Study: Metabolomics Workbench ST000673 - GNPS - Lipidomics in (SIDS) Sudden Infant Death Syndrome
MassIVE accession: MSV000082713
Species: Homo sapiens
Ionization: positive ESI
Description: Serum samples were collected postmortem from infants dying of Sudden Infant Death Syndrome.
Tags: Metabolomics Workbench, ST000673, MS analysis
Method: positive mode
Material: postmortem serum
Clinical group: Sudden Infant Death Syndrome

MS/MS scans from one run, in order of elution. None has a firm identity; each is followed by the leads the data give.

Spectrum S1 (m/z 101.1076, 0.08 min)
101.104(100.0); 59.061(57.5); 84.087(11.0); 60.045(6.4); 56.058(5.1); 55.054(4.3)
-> Neutral losses: C3H6 to 59.061. Low-mass fragments fit 59.061 C2H7N2+, 55.054 C4H7+. Tentative formulas, best first: C5H13N2+ (47% of fragment height).

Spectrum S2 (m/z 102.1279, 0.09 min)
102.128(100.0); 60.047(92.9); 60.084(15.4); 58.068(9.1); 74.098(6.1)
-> Best ion formula, uncertain: C6H16N+.

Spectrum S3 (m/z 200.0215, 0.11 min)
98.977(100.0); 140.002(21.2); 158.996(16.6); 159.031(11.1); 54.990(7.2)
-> Reads as calcium adduct ion (CaC6H10NO4+). Estimated probability 0.80.

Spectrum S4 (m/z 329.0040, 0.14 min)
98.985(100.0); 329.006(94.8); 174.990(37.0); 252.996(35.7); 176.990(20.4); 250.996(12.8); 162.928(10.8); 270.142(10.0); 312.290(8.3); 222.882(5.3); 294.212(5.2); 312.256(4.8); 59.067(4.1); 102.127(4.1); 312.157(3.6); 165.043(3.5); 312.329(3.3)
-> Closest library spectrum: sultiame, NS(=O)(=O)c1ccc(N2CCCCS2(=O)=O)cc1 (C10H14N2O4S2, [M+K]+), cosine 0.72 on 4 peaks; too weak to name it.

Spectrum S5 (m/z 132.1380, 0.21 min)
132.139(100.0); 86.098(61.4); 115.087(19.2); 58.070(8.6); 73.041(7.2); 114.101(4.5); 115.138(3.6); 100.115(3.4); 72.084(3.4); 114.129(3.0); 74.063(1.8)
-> Best ion formula, uncertain: C7H18NO+. This spectrum alone may not be enough to confirm it.

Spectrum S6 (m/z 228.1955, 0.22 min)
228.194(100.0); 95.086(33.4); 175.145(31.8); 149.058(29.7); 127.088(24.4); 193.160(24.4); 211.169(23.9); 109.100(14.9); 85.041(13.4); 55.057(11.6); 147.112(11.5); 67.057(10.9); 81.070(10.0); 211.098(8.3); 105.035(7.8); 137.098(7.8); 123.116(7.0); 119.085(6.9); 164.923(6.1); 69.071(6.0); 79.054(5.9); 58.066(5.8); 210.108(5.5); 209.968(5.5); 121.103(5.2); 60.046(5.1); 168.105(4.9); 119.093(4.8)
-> C13H26NO2+; most likely C13H25NO2 as [M+H]+. No structure assigned.

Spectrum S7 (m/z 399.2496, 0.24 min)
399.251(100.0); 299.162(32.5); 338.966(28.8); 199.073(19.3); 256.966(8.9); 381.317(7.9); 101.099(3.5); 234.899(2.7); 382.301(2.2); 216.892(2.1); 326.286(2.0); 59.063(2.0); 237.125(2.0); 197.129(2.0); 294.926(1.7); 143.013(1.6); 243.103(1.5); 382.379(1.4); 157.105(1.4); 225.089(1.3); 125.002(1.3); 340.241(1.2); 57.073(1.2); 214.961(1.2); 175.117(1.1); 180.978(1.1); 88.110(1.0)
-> [M+H]+ of C18H39O7P; probably Tri(butoxyethyl)phosphate, CCCCOCCOP(=O)(OCCOCCCC)OCCOCCCC or a near isomer. Estimated probability 0.72.
Structure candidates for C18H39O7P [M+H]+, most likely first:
- Tri(butoxyethyl)phosphate, CCCCOCCOP(=O)(OCCOCCCC)OCCOCCCC 39%
- not listed 61%
Fragment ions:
- 399.251 precursor
- 299.162 C12H28O6P+
- 237.125 C10H22O4P+
- 225.089 C8H18O5P+
- 199.073 C6H16O5P+
- 197.129 C8H22O3P+

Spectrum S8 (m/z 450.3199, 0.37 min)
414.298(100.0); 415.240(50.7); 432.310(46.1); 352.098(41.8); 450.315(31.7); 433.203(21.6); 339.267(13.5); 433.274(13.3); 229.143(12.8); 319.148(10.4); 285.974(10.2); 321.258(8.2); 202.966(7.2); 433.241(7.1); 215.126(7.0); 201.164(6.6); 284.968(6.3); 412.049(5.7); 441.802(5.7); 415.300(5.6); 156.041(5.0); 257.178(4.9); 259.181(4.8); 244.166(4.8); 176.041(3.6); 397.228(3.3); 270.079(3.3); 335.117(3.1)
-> [M+H]+ of C26H43NO5; best candidate, uncertain: glycodeoxycholic acid, CC(CCC(=O)NCC(=O)O)C1CCC2C3CCC4CC(O)CCC4(C)C3CC(O)C12C. Class: Steroids and steroid derivatives. Estimated probability 0.58.
Structure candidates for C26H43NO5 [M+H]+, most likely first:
- glycodeoxycholic acid, CC(CCC(=O)NCC(=O)O)C1CCC2C3CCC4CC(O)CCC4(C)C3CC(O)C12C 58%
- Glycohyodeoxycholic acid, CC(CCC(=O)NCC(=O)O)C1CCC2C3CC(O)C4CC(O)CCC4(C)C3CCC12C 4%
- CC(CCC(=O)NCC(=O)O)C1CCC2C3C(O)CC4C(O)CCCC4(C)C3CCC12C 4%
- not listed 34%
Fragment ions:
- 432.310 C26H42NO4+ (H2O lost)
- 414.298 C26H40NO3+ (2 H2O lost)
- 339.267 C24H35O+
- 321.258 C24H33+
- 229.143 C12H21O4+
- 215.126 C11H19O4+
- 201.164 C15H21+

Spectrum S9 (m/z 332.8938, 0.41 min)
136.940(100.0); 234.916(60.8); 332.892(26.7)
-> Likely inorganic or metal-containing ion. A better scan would help confirm this. Estimated probability 0.60.

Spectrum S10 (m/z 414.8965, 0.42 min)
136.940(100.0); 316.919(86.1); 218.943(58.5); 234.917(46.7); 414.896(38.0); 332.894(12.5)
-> Likely inorganic or metal-containing ion. Estimated probability 0.80.

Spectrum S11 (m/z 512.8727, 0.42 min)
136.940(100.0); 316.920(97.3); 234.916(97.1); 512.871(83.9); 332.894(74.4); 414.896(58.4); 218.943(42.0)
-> Likely inorganic or metal-containing ion. Estimated probability 0.80.

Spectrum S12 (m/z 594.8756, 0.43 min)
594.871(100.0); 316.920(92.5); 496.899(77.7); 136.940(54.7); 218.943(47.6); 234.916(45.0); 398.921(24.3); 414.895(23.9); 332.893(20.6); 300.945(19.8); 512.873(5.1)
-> Likely inorganic or metal-containing ion. Estimated probability 0.80.

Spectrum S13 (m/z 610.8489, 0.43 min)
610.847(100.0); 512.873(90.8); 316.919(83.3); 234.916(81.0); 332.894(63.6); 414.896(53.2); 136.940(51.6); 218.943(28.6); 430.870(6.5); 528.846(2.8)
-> Likely inorganic or metal-containing ion. Estimated probability 0.80.

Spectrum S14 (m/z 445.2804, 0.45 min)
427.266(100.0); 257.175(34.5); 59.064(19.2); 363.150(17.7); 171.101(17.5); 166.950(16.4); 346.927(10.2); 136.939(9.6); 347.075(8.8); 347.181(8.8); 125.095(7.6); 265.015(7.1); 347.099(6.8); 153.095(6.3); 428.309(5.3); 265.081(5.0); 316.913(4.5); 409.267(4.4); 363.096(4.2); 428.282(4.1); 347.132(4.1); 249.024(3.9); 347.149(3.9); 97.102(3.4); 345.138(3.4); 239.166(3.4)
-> Tentative formulas, best first: C22H38N4NaO4+ (38% of fragment height); C23H41O8+ (29% of fragment height).

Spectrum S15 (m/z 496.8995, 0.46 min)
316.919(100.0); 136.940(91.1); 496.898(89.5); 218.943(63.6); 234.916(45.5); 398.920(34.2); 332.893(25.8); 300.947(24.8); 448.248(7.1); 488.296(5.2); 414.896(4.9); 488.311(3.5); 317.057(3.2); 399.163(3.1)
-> Likely inorganic or metal-containing ion. Estimated probability 0.80.

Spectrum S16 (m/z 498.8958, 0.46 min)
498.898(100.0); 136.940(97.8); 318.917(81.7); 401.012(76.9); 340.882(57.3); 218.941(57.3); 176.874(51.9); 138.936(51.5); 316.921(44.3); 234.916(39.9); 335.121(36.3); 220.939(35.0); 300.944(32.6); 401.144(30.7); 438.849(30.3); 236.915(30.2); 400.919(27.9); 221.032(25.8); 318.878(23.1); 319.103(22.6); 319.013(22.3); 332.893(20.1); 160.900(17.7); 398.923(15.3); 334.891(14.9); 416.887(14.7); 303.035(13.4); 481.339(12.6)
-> Likely inorganic or metal-containing ion. Estimated probability 0.80.

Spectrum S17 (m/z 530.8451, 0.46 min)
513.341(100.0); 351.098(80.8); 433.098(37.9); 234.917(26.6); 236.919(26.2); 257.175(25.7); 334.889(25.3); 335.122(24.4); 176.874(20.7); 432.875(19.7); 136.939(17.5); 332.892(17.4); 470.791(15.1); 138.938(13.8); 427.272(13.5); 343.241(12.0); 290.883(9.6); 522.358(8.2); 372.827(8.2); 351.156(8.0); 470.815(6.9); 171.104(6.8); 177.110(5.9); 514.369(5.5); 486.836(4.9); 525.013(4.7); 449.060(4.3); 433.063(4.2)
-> Likely inorganic or metal-containing ion. A better scan would help confirm this. Estimated probability 0.73.

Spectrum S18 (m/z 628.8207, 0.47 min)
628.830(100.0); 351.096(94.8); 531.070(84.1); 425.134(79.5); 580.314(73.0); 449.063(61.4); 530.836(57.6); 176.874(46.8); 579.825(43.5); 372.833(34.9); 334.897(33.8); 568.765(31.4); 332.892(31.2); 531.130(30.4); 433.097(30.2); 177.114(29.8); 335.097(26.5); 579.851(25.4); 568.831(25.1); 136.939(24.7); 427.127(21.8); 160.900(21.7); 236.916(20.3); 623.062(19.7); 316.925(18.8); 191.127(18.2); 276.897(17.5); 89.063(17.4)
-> Likely inorganic or metal-containing ion. A better scan would help confirm this. Estimated probability 0.74.

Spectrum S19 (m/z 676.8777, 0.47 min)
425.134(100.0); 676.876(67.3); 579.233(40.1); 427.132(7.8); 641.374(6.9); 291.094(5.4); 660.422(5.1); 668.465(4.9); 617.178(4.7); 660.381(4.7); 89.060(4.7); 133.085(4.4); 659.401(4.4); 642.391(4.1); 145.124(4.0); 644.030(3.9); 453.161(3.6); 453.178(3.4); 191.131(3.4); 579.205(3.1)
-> Likely inorganic or metal-containing ion. A better scan would help confirm this. Estimated probability 0.71.
